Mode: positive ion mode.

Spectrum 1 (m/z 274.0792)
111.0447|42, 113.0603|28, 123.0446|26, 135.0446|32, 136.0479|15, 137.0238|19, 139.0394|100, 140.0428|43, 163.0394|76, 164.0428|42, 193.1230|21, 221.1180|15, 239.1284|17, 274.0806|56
Small ions: 123.0446 C7H7O2+, 113.0603 C6H9O2+, 111.0447 C6H7O2+. No formula scored well. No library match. RT = 14.1 min

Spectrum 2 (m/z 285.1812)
70.0660|100 C4H8N+, 71.0865|4 C5H11+, 81.0707|3, 97.0656|3, 99.0811|5 C6H11O+, 109.1018|3, 116.0712|9 C5H10NO2+, 121.0653|4 C8H9O+, 121.1018|3, 123.0809|3, 168.1388|33 C10H18NO+, 187.1086|5 C8H15N2O3+ loss of C6H10O, 196.1341|12 C11H18NO2+ loss of C3H7NO2, 221.1181|3
Ion C14H25N2O4+, likely [M+H]+ of C14H24N2O4; structure open. Likely class: Carboxylic acids and derivatives. (p = 0.80). RT = 14.2 min

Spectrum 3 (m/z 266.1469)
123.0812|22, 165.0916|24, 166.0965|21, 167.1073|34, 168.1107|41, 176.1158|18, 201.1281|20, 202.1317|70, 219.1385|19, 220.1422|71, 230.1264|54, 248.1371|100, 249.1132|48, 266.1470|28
Mass differences fit H2O to 248.1371, 2 H2O to 230.1264, CH2O2 to 220.1422, CH2O2 + H2O to 202.1317. Small ions: 123.0812 C8H11O+. No formula scored well. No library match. RT = 14.3 min

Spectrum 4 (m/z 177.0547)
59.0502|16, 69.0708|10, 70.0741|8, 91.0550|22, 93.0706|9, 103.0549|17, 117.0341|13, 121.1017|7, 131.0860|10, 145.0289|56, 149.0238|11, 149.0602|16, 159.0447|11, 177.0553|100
Mass differences fit CO to 149.0602, CH4O to 145.0289, C2H2O3 to 103.0549, C3H2O3 to 91.0550. Formula candidates: C10H9O3+ 0.94. Under C10H9O3+: peaks explained: 159.0447 C10H7O2+, 149.0602 C9H9O2+, 149.0238 C8H5O3+, 145.0289 C9H5O2+, 117.0341 C8H5O+, 103.0549 C8H7+, 93.0706 C7H9+, 91.0550 C7H7+. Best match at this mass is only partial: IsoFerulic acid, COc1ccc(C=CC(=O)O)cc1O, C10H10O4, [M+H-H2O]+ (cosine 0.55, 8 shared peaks). RT = 14.3 min

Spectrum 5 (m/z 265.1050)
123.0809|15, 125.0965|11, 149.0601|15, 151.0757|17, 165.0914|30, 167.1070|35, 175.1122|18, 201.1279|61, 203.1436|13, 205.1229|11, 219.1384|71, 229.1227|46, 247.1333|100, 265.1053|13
Ion formula C12H18NaO5+; adduct and structure open. This ion alone may not settle the call. Much of the strong signal is not assigned to this ion. RT = 14.3 min

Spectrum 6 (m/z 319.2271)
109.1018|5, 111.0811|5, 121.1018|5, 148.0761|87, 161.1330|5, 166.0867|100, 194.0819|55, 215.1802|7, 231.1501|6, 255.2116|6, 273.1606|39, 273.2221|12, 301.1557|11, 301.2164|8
Ion formula C20H31O3+; adduct and structure open. This scan alone may not settle the call. Much of the strong signal is not assigned to this ion. RT = 14.3 min

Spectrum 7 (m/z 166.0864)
79.0550|5 C6H7+ loss of C3H5NO2, 81.0707|4 C6H9+ loss of C3H3NO2, 93.0706|13 C7H9+ loss of C2H3NO2, 95.0865|4, 107.0497|5 C7H7O+ loss of C2H5NO, 107.0863|13 C8H11+ loss of CHNO2, 109.0655|5 C7H9O+ loss of C2H3NO, 120.0814|100 C8H10N+ loss of CH2O2, 121.0654|13 C8H9O+ loss of CH3NO, 121.1017|26, 123.0812|5 C8H11O+ loss of HNCO, 149.0457|5, 149.0965|8, 166.0853|9 C9H12NO2+ precursor
Ion formula C9H12NO2+; adduct and structure open. (p = 1.00). RT = 14.3 min.
Candidates, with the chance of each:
- Cinnamic acid, O=C(O)C=Cc1ccccc1 as [M+NH4]+: 0.21
- Phenylalanine, NC(Cc1ccccc1)C(=O)O as [M+H]+: 0.03
- none of these: 0.76

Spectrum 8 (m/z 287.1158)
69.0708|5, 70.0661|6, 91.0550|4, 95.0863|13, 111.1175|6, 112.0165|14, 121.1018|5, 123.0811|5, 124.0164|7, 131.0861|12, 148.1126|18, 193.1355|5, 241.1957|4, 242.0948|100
Mass differences fit CH3NO to 242.0948. Small ions: 148.1126 C10H14N+, 131.0861 C10H11+, 121.1018 C9H13+, 111.1175 C8H15+, 95.0863 C7H11+, 70.0661 C4H8N+, 69.0708 C5H9+. Formula candidates: C12H20N2O4P+ 0.13. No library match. RT = 14.3 min

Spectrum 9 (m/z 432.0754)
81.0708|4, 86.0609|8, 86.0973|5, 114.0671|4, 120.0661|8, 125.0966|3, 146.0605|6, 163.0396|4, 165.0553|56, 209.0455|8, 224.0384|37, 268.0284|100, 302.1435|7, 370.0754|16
Small ions: 120.0661 C4H10NO3+, 86.0609 C4H8NO+. Formula candidates: C23H15ClN3O4+ 0.32; C20H18NO8S+ 0.18. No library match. RT = 14.3 min

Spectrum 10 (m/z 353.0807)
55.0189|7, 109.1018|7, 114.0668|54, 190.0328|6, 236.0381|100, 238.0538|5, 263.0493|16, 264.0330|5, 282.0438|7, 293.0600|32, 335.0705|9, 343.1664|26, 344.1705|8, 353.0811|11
Mass differences fit C2H4O2 to 293.0600. Small ions: 114.0668 C4H8N3O+, 109.1018 C8H13+. No formula scored well. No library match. RT = 14.3 min

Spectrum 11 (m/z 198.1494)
69.0708|4 C5H9+, 95.0499|4 C6H7O+, 99.0448|3 C5H7O2+ loss of C6H13N, 111.1174|3 C8H15+ loss of C3H5NO2, 121.1018|5 C9H13+ loss of C2H7NO2, 123.0447|5, 123.0810|3 C8H11O+ loss of C3H9NO, 138.0636|3, 140.0473|24, 154.1234|5 C9H16NO+ loss of C2H4O, 155.0709|10, 180.1390|24 C11H18NO+ loss of H2O, 181.1230|4 C11H17O2+ loss of NH3, 198.1496|100 C11H20NO2+ precursor
Ion formula C11H20NO2+; adduct and structure open. (p = 0.93). RT = 14.4 min

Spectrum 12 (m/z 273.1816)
72.0817|12 C4H10N+, 86.0973|100 C5H12N+, 95.0863|8 C7H11+, 114.0920|41 C6H12NO+, 123.0446|8 C7H7O2+, 123.0810|7 C8H11O+, 128.1076|17 C7H14NO+, 132.1025|66 C6H14NO2+, 139.0394|18 C7H7O3+, 142.0867|8 C7H12NO2+, 163.0396|19, 179.1072|9 C11H15O2+ loss of C2H10N2O2, 219.1388|10, 237.1493|8
Best ion formula, uncertain: C13H25N2O4+. This spectrum alone may not be enough to confirm it. (p = 0.66). RT = 14.4 min

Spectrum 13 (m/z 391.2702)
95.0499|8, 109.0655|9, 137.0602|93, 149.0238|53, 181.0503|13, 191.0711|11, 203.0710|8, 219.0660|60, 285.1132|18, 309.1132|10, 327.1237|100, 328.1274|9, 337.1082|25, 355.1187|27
Small ions: 109.0655 C7H9O+, 95.0499 C6H7O+. No formula scored well. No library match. RT = 14.4 min

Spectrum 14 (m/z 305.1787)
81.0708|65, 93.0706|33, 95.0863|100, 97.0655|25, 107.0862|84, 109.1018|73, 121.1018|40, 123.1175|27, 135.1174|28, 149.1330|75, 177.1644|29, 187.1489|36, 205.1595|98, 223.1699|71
Small ions: 149.1330 C11H17+, 135.1174 C10H15+, 123.1175 C9H15+, 121.1018 C9H13+, 109.1018 C8H13+, 107.0862 C8H11+, 97.0655 C6H9O+, 95.0863 C7H11+, 93.0706 C7H9+, 81.0708 C6H9+. Formula candidates: C18H26ClN2+ 0.12. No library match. RT = 14.5 min

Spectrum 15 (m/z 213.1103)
69.0709|36 C5H9+, 81.0707|36 C6H9+, 93.0707|42 C7H9+, 97.0656|34 C6H9O+, 107.0863|48 C8H11+, 111.0811|33 C7H11O+, 115.0760|30 C6H11O2+ loss of C3H7NaO2, 121.1018|50 C9H13+ loss of H5NaO4, 135.1174|63, 149.0968|42, 149.1330|41, 154.0630|100, 195.1388|30, 213.1104|98 C9H18NaO4+ precursor
Ion C9H18NaO4+, likely [M+Na]+ of C9H18O4; structure open. Likely class: Glycerolipids. This ion alone may not settle the call. (p = 0.93). RT = 14.6 min

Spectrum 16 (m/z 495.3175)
67.0552|10 C5H7+, 81.0707|25 C6H9+, 95.0863|29 C7H11+, 109.1018|23 C8H13+, 121.1018|9 C9H13+, 123.1174|17 C9H15+, 135.1174|9 C10H15+, 137.1330|10 C10H17+, 161.1331|9 C12H17+, 181.0502|22 C9H9O4+, 243.2116|13 C18H27+, 261.2222|34 C18H29O+, 279.2328|100, 297.2435|9 C18H33O3+
Ion C24H47O10+, likely [M+H]+ of C24H46O10; structure open. (p = 0.77). RT = 14.6 min

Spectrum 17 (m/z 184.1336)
67.0552|3, 69.0709|5 C5H9+, 71.0501|3, 81.0707|3, 86.0972|100 C5H12N+ loss of C5H6O2, 95.0863|4, 109.1019|12 C8H13+ loss of C2H5NO2, 110.1052|12, 125.0602|3, 137.0967|8 C9H13O+ loss of CH5NO, 138.1000|12, 156.1389|9 C9H18NO+ loss of CO, 165.0917|3, 166.0951|7
Ion C10H18NO2+, likely [M+H]+ of C10H17NO2; structure open. (p = 0.80). RT = 14.6 min

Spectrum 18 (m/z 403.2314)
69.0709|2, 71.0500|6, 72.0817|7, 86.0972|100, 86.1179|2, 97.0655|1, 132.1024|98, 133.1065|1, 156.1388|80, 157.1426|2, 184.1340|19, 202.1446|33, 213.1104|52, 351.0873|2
Small ions: 132.1024 C6H14NO2+, 86.0972 C5H12N+, 72.0817 C4H10N+, 71.0500 C4H7O+. No formula scored well. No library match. RT = 14.6 min

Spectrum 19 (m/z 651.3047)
164.0710|4, 166.0869|12 C9H12NO2+, 297.1244|7 C17H17N2O3+, 311.1403|17 C18H19N2O3+, 312.1476|5, 337.1194|100 C19H17N2O4+, 338.1270|38 C19H18N2O4+•, 339.1346|10 C19H19N2O4+, 369.1458|24 C20H21N2O5+, 370.1530|8 C17H24NO8+, 371.1612|9 C20H23N2O5+, 436.2251|19 C25H30N3O4+, 458.1737|4, 462.2043|16 C26H28N3O5+
Best ion formula, uncertain: C34H43N4O9+. (p = 0.54). RT = 14.7 min

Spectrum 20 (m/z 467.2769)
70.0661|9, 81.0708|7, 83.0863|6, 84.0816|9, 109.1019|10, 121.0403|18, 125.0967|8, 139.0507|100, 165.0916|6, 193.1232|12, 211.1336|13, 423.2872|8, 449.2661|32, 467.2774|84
Best ion formula, uncertain: C27H40NaO5+. This ion alone may not settle the call. RT = 14.7 min

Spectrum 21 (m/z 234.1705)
59.0501|10 C3H7O+, 81.0707|8 C6H9+, 95.0863|11 C7H11+, 97.0657|14 C6H9O+, 99.0812|100 C6H11O+, 101.0605|40 C5H9O2+, 105.0706|14 C8H9+, 107.0864|9 C8H11+, 121.1018|9 C9H13+, 123.0810|8 C8H11O+, 123.1174|9 C9H15+, 131.0497|83, 173.0817|10, 217.1066|13
Ion C11H24NO4+, likely [M+NH4]+ of C11H20O4; structure open. (p = 0.88). RT = 14.7 min

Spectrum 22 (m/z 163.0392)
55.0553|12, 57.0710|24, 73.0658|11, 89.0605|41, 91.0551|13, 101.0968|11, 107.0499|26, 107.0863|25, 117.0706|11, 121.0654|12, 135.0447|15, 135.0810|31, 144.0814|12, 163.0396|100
Ion C9H7O3+, likely [M+H]+ of C9H6O3; structure open. RT = 14.7 min

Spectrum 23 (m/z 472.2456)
70.0661|1, 81.0710|1, 84.0817|1, 86.0973|4 C5H12N+, 114.0668|1, 116.0713|1, 124.0764|3, 163.0399|1, 168.0661|4, 180.1025|100 C10H14NO2+, 303.1714|19 C17H23N2O3+, 347.1615|28 C18H23N2O5+
Best ion formula, uncertain: C25H34N3O6+. This spectrum alone may not be enough to confirm it. (p = 0.59). RT = 14.7 min.
Candidates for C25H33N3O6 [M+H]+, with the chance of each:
- O=C(C=Cc1ccc(O)c(O)c1)NCCCCNCCCNC(=O)CCc1ccc(O)c(O)c1: 0.10
- NCCCCN(CCCNC(=O)CCc1ccc(O)c(O)c1)C(=O)C=Cc1ccc(O)c(O)c1 (in silico): 0.03
- none of these: 0.87

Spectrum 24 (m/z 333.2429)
85.0656|42 C5H9O+, 107.0862|30 C8H11+, 131.0861|33 C10H11+, 145.1016|48 C11H13+, 159.1174|34 C12H15+, 189.1280|30 C13H17O+, 215.1438|42 C15H19O+, 239.1800|33 C18H23+ loss of C3H10O3, 269.1910|38 C19H25O+ loss of C2H8O2, 271.2065|48 C19H27O+ loss of C2H6O2, 279.2114|49 C21H27+ loss of 3 H2O, 287.2015|34 C19H27O2+ loss of C2H6O, 297.2218|100 C21H29O+ loss of 2 H2O, 315.2322|67
Ion C21H33O3+, likely [M+H]+ of C21H32O3; structure open. Likely class: Steroids and steroid derivatives. (p = 0.85). RT = 14.7 min.
Candidates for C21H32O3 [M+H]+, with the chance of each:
- Alfaxalone, CC(=O)C1CCC2C3CCC4CC(O)CCC4(C)C3C(=O)CC12C: 0.43
- CC(=O)C1CCC2C3CCC4CC(=O)CC(O)C4(C)C3CCC12C: 0.10
- CC(=O)C1CCC2C3CC(=O)C4CC(O)CCC4(C)C3CCC12C: 0.09
- 12-hydroxypregnane-3,20-dione, CC(=O)C1CCC2C3CCC4CC(=O)CCC4(C)C3CC(O)C12C: 0.09
- none of these: 0.29

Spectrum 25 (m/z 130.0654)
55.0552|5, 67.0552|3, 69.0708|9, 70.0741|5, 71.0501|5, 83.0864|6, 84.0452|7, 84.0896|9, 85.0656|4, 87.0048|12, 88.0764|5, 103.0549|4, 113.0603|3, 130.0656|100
Best ion formula, uncertain: C9H8N+. RT = 14.8 min

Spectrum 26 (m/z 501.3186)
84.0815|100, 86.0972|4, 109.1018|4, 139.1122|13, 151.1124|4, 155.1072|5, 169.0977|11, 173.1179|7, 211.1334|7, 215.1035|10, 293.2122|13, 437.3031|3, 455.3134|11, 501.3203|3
Mass differences fit CH2O2 to 455.3134. Formula candidates: C25H45N2O8+ 0.90. The first would be C25H44N2O8 as [M+H]+. Under C25H45N2O8+: assigned ions: 455.3134 C24H43N2O6+, 293.2122 C18H29O3+, 215.1035 C9H15N2O4+, 211.1334 C12H19O3+, 173.1179 C9H17O3+, 169.0977 C8H13N2O2+, 155.1072 C9H15O2+, 139.1122 C9H15O+, 84.0815 C5H10N+. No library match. RT = 14.8 min

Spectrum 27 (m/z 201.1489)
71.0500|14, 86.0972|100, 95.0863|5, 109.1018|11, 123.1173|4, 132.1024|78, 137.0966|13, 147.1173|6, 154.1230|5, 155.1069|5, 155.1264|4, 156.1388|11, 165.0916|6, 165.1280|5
Small ions: 132.1024 C6H14NO2+, 109.1018 C8H13+, 95.0863 C7H11+, 71.0500 C4H7O+. No formula scored well. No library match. RT = 14.8 min

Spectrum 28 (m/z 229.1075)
81.0707|24 C6H9+, 107.0862|15 C8H11+, 109.0655|100 C7H9O+, 111.0446|11 C6H7O2+, 123.0811|41 C8H11O+, 123.1174|11 C9H15+, 133.1017|13 C10H13+ loss of CH4O5, 147.1174|20, 165.1281|12, 169.0866|39 C9H13O3+ loss of C2H4O2, 175.1126|11, 183.1175|13, 193.1229|27, 211.1131|53
Ion C11H17O5+, likely [M+H]+ of C11H16O5; structure open. (p = 0.88). RT = 14.8 min

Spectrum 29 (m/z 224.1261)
81.0708|35 C6H9+, 95.0862|47 C7H11+, 107.0862|65 C8H11+, 119.0861|46 C9H11+, 121.1014|31 C9H13+, 123.0812|52 C8H11O+, 135.0811|36 C9H11O+ loss of CH8NNaO2, 151.1120|35 C10H15O+ loss of H4NNaO2, 161.0967|32, 165.0911|30 C10H13O2+ loss of H6NNaO, 175.0395|90, 179.1072|37, 207.0655|85, 224.1260|100 C10H19NNaO3+ precursor
Ion C10H19NNaO3+, likely [M+Na]+ of C10H19NO3; structure open. Likely class: Carboxylic acids and derivatives. This ion alone may not settle the call. (p = 0.88). RT = 14.8 min

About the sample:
Source given for the study: C57BL/6
Instrument: Q-Exactive
Study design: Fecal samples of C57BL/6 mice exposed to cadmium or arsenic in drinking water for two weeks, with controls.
Method: nanoLC Q-Exactive positive DDA
Study: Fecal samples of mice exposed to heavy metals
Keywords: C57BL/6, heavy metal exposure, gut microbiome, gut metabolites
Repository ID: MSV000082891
